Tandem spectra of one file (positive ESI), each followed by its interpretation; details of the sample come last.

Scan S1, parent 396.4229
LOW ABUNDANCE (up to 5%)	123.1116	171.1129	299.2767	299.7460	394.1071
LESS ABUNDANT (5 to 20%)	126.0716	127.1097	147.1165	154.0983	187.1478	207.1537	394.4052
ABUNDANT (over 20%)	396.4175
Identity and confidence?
Best ion formula, uncertain: C26H54NO+. A better scan would help confirm this. Eluted at 566 s.

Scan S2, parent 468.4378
LOW ABUNDANCE (up to 5%)	115.1127	317.3127	417.2246	466.3984
LESS ABUNDANT (5 to 20%)	89.0598	137.0877	227.2118	239.1549	254.2537	272.2527	294.2178	468.4364 [C29H58NO3+ (precursor)]
ABUNDANT (over 20%)	226.2172 [C14H28NO+]	244.2223	245.2266
Annotation?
Best ion formula, uncertain: C29H58NO3+. A better scan would help confirm this. (p = 0.88). Eluted at 566 s.

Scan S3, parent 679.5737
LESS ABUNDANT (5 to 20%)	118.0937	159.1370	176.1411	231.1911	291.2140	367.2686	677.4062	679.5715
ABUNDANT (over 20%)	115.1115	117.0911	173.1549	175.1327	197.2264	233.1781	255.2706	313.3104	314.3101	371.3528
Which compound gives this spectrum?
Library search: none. No confident formula. Eluted at 568 s.

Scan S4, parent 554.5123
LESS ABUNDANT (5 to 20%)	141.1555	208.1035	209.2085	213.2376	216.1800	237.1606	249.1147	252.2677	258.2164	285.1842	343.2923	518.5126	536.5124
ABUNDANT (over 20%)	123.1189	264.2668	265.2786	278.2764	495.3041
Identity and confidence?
A weak lead: Cer 34:1;O3, C34H67NO4, [M+H]+. Much of the strong signal is not assigned to this ion. Eluted at 576 s.

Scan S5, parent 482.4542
LOW ABUNDANCE (up to 5%)	203.1275	271.1879	282.2669	334.0972	391.3196	435.1172
LESS ABUNDANT (5 to 20%)	95.0870	255.1188	272.2589 [C16H34NO2+]	282.2900	300.2827	367.1071
ABUNDANT (over 20%)	226.2162 [C14H28NO+]	227.2192	244.2275 [C14H30NO2+]	245.2270 [C18H29+]	254.2424	482.4561 [C30H60NO3+ (precursor)]
Best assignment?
Likely formula C30H59NO3 ([M+H]+, ion C30H60NO3+). Likely class: Fatty Acyls. A better scan would help confirm this. (p = 0.89). Eluted at 580 s.

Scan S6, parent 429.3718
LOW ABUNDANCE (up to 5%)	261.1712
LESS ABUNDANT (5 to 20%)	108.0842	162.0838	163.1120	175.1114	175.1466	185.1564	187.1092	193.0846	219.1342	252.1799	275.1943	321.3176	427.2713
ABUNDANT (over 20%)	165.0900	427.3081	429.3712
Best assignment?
Best ion formula, uncertain: C29H49O2+. Eluted at 582 s.

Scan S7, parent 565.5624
LESS ABUNDANT (5 to 20%)	118.0810	121.0966 [C4H13N2O2+]	123.1174 [C9H15+]	141.1628 [C10H21+]	163.1549	219.1705	227.1919	229.1989	264.2695 [C18H34N+]	282.2421 [C17H32NO2+]	299.3026 [C18H39N2O+]
ABUNDANT (over 20%)	282.2747	283.2819	309.3274 [C20H41N2+]	310.3110 [C20H40NO+]	311.3095	327.3377 [C20H43N2O+]	565.5660 [C36H73N2O2+ (precursor)]
Identity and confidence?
The ion is C36H73N2O2+. A better scan would help confirm this. (p = 0.97). Eluted at 583 s.

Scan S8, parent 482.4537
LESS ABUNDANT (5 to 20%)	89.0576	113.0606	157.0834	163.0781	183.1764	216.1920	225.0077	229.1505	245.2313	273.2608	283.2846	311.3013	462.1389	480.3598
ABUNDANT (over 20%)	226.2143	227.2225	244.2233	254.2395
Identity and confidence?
The ion is C30H60NO3+. A better scan would help confirm this. Much of the strong signal is not assigned to this ion. Eluted at 583 s.

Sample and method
Organism: Homo sapiens
Instrument: maXis
Preparation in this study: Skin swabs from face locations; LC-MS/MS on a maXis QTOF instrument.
Treatment: Colgate facial cleanser
Material: facial skin swab
Time: day 14, 84 hours after use
Data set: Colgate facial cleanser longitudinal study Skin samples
Tags: Facial cleanser, skin, temporal
